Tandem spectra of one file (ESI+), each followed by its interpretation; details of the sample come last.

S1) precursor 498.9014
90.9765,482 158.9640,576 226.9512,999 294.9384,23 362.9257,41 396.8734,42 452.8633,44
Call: Reads as salt cluster ion (C7H3O10F6Na6+). Eluted at 13.9 min.

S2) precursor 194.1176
58.0650,204[C3H8N+ (loss of C8H8O2)] 83.0601,24 85.0757,22 95.0601,30 107.0489,157[C7H7O+ (loss of C4H9NO)] 110.0711,41 111.0913,34 112.0867,47 135.0438,999[C8H7O2+ (loss of C3H9N)] 136.0867,79 151.0976,29 153.1132,33 177.1132,52 194.1174,813[C11H16NO2+ precursor]
Call: Ion C11H16NO2+, likely [M+H]+ of C11H15NO2; structure open. A better scan would help confirm this. Eluted at 13.9 min.

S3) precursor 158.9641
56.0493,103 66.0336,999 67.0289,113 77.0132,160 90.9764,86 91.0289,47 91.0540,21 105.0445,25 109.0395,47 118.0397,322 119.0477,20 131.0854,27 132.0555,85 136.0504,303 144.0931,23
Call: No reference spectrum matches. Formula: undetermined. Eluted at 13.9 min.

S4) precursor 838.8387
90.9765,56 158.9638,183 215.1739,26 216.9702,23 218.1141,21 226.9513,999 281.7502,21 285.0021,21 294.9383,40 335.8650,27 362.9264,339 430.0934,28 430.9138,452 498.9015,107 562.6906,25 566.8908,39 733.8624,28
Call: Reads as salt cluster ion (C12H8O20F6Na11+). Eluted at 14.0 min.

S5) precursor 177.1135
54.0337,262[C3H4N+ (loss of C6H9N3)] 67.0414,124 68.0493,257[C4H6N+ (loss of C5H7N3)] 82.0522,229 83.0555,117 83.0601,110[C4H7N2+ (loss of C5H6N2)] 93.0444,138[C5H5N2+ (loss of C4H8N2)] 94.0479,111 94.0523,524[C5H6N2+•] 95.0556,499 95.0601,463[C5H7N2+ (loss of C4H6N2)] 96.0634,111 109.0758,140[C6H9N2+ (loss of C3H4N2)] 122.0710,130[C6H8N3+ (loss of C3H5N)] 134.0710,410[C7H8N3+ (loss of C2H5N)] 135.0677,164 135.0744,938 135.0792,272[C7H9N3+•] 136.0754,176 136.0822,999 136.0870,392[C7H10N3+ (loss of C2H3N)] 177.1132,525[C9H13N4+ precursor]
Call: Ion formula probably C9H13N4+. Eluted at 14.0 min.

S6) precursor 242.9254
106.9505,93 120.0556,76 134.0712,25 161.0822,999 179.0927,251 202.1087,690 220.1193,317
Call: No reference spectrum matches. Formula: undetermined. Eluted at 14.0 min.

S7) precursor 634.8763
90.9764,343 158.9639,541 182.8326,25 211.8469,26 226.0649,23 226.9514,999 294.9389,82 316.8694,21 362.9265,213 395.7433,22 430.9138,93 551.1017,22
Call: Likely inorganic or metal-containing ion. Eluted at 14.0 min.

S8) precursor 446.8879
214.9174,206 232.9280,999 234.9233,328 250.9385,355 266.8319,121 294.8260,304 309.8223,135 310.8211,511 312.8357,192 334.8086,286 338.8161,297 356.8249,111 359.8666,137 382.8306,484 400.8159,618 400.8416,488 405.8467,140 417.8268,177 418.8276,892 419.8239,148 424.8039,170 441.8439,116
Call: Likely inorganic or metal-containing ion. Eluted at 14.0 min.

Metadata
Instrument: Orbitrap Fusion Lumos
Material: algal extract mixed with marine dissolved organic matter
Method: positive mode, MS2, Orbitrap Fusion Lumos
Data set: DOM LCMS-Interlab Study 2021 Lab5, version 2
